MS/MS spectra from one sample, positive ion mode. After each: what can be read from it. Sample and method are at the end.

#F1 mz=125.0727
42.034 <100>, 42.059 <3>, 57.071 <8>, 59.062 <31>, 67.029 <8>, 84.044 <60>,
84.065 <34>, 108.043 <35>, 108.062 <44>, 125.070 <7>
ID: Low-mass fragments fit 84.044 C4H6NO+, 67.029 C3H3N2+, 42.034 C2H4N+. Formula: undetermined. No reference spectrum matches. Retention 3569 s.

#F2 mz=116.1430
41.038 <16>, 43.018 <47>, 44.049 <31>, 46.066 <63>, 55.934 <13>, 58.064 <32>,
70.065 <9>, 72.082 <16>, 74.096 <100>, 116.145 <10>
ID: Likely formula C7H17N ([M+H]+, ion C7H18N+). Likely class: Organonitrogen compounds. (p = 0.89). Retention 3548 s.
Annotated peaks: 41.038 C3H5+ (C4H13N lost); 44.049 C2H6N+ (C5H12 lost); 46.066 C2H8N+ (C5H10 lost); 74.096 C4H12N+ (C3H6 lost)
Structure candidates for C7H17N [M+H]+, most likely first: N,N-diethylpropan-2-amine, CCN(CC)C(C)C 0.11; CCCN(CC)CC 0.11; something else 0.78

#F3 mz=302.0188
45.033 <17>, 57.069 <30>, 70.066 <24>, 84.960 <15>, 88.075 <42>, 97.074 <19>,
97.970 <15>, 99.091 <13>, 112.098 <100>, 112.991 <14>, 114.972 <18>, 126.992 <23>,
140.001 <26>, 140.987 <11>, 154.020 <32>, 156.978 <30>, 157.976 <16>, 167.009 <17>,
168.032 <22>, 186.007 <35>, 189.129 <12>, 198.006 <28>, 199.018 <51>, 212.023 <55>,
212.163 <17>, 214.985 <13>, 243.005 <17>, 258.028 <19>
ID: Low-mass fragments fit 99.091 C5H11N2+, 88.075 C4H10NO+, 57.069 C4H9+, 45.033 C2H5O+. Formula: undetermined. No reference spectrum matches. Retention 3573 s.

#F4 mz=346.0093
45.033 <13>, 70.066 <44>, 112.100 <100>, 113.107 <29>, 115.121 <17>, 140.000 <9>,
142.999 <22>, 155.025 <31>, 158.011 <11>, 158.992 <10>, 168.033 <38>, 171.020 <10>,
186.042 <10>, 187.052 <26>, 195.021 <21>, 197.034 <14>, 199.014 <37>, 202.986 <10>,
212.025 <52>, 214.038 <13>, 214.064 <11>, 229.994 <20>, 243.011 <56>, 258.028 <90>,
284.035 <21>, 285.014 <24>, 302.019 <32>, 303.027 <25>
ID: Precursor loses CO2 to 302.019. Low-mass fragments fit 113.107 C6H13N2+, 70.066 C4H8N+, 45.033 C2H5O+. Formula: undetermined. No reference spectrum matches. Retention 3582 s.

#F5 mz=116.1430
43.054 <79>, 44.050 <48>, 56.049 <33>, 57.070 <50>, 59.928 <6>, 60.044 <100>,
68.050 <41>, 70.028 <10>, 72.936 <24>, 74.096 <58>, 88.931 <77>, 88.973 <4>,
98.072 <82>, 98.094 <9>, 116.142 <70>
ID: Likely formula C7H17N ([M+H]+, ion C7H18N+). Retention 3507 s.

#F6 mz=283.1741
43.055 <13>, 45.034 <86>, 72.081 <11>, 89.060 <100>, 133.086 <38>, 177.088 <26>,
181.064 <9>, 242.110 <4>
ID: [M+H]+ of C12H26O7; best candidate, uncertain: Hexaethylene glycol, OCCOCCOCCOCCOCCOCCO. Likely class: Organooxygen compounds. (p = 0.68). Retention 3558 s.
Annotated peaks: 43.055 C3H7+; 45.034 C2H5O+; 89.060 C4H9O2+; 133.086 C6H13O3+
Structure candidates for C12H26O7 [M+H]+, most likely first: Hexaethylene glycol, OCCOCCOCCOCCOCCOCCO 0.68; something else 0.32

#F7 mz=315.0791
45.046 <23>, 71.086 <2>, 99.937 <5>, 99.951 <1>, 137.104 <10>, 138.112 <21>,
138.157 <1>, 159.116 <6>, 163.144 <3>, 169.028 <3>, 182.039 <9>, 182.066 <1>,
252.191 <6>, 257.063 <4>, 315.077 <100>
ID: Composition C10H16N2NaO8+; not identified further. This scan alone may not settle the call. Retention 3664 s.

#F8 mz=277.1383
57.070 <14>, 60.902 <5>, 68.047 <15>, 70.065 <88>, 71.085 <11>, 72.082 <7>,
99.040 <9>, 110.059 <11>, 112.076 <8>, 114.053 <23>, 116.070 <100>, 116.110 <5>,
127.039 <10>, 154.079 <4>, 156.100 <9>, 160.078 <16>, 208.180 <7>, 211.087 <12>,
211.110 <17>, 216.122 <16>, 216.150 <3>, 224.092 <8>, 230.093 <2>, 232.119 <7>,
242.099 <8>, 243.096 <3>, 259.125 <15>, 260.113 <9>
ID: Likely formula C11H20N2O6 ([M+H]+, ion C11H21N2O6+). Likely class: Carboxylic acids and derivatives. (p = 0.78). Retention 3587 s.
Annotated peaks: 57.070 C4H9+; 70.065 C4H8N+; 71.085 C5H11+; 110.059 C6H8NO+; 112.076 C6H10NO+; 116.070 C5H10NO2+; 127.039 C6H7O3+; 216.122 C10H18NO4+ (CH3NO2 lost); 224.092 C11H14NO4+ (2 H2O + NH3 lost); 260.113 C11H18NO6+ (NH3 lost)

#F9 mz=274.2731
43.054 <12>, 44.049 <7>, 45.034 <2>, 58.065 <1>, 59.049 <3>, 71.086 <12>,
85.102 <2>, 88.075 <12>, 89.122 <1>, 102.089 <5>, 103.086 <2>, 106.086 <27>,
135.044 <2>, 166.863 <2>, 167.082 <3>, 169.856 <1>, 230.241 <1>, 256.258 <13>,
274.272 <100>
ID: Tentatively Lauryldiethanolamine, CCCCCCCCCCCCN(CCO)CCO or a related isomer (C16H35NO2, [M+H]+). (p = 0.66). Retention 3532 s.
Annotated peaks: 43.054 C3H7+; 44.049 C2H6N+; 45.034 C2H5O+; 58.065 C3H8N+; 59.049 C3H7O+; 71.086 C5H11+; 85.102 C6H13+; 88.075 C4H10NO+; 106.086 C4H12NO2+; 274.272 C16H36NO2+ (precursor)
Structure candidates, most likely first: Lauryldiethanolamine, CCCCCCCCCCCCN(CCO)CCO as [M+H]+ 0.66; Palmitic acid, CCCCCCCCCCCCCCCC(=O)O as [M+NH4]+ 0.20; something else 0.14

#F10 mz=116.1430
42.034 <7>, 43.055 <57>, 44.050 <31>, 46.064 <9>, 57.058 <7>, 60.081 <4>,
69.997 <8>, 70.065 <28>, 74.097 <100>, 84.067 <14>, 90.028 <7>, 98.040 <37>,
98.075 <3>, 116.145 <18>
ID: Likely formula C7H17N ([M+H]+, ion C7H18N+). Retention 3649 s.

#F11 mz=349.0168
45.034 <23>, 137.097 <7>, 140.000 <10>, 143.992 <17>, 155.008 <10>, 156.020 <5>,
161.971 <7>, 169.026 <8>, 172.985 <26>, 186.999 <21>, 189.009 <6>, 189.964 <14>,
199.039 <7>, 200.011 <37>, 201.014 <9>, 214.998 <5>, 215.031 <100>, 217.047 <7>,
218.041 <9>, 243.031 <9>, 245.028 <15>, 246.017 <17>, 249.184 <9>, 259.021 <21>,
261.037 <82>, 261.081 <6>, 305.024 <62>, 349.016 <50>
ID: Precursor loses C6H8O6 to 172.985. Low-mass fragments fit 45.034 C2H5O+. Formula: undetermined. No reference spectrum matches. Retention 3669 s.

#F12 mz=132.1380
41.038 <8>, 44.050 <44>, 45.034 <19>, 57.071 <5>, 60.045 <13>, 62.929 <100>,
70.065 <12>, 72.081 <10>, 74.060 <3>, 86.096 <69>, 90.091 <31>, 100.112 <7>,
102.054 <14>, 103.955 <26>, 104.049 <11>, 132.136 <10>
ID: Composition C7H18NO+; not identified further. Likely class: Organonitrogen compounds. (p = 0.99). Retention 3584 s.
Annotated peaks: 41.038 C3H5+ (C4H13NO lost); 44.050 C2H6N+ (C5H12O lost); 45.034 C2H5O+ (C5H13N lost); 60.045 C2H6NO+ (C5H12 lost); 70.065 C4H8N+ (C3H10O lost); 72.081 C4H10N+ (C3H8O lost); 86.096 C5H12N+ (C2H6O lost); 90.091 C4H12NO+ (C3H6 lost); 100.112 C6H14N+ (CH4O lost)

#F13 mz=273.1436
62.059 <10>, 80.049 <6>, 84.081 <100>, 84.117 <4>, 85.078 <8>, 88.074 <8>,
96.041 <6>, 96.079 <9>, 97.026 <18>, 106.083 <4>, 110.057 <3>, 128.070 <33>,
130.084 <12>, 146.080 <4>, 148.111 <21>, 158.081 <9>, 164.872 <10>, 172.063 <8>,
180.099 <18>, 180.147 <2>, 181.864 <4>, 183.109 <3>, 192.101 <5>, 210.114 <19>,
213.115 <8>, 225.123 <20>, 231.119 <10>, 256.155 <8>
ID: Ion formula probably C12H21N2O5+. Likely class: Carboxylic acids and derivatives. (p = 0.57). Retention 3595 s.
Annotated peaks: 62.059 C2H8NO+; 80.049 C5H6N+; 84.081 C5H10N+; 128.070 C6H10NO2+; 146.080 C6H12NO3+; 148.111 C10H14N+; 158.081 C7H12NO3+; 192.101 C11H14NO2+ (CH7NO3 lost); 225.123 C11H17N2O3+ (CH4O2 lost)

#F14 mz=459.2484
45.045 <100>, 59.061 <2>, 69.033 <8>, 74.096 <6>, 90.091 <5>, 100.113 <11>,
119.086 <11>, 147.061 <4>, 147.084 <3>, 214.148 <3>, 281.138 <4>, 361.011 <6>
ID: Low-mass fragments fit 119.086 C9H11+, 74.096 C4H12N+. Formula: undetermined. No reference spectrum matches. Retention 3542 s.

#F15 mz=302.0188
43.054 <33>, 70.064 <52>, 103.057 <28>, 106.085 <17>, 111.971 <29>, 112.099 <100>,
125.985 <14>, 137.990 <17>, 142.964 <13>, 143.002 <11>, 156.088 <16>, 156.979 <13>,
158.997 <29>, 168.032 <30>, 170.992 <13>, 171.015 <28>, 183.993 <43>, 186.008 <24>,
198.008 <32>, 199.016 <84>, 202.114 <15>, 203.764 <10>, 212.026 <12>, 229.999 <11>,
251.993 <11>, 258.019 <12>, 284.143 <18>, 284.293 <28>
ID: Low-mass fragments fit 70.064 C4H8N+, 43.054 C3H7+. Formula: undetermined. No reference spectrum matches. Retention 3522 s.

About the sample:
Source: Homo sapiens
Acquired on: 6545 Q-TOF LC/MS
Dose: 2 uL injection
Title: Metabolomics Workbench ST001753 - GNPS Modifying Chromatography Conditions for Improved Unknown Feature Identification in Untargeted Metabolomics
Tags: GNPS
MassIVE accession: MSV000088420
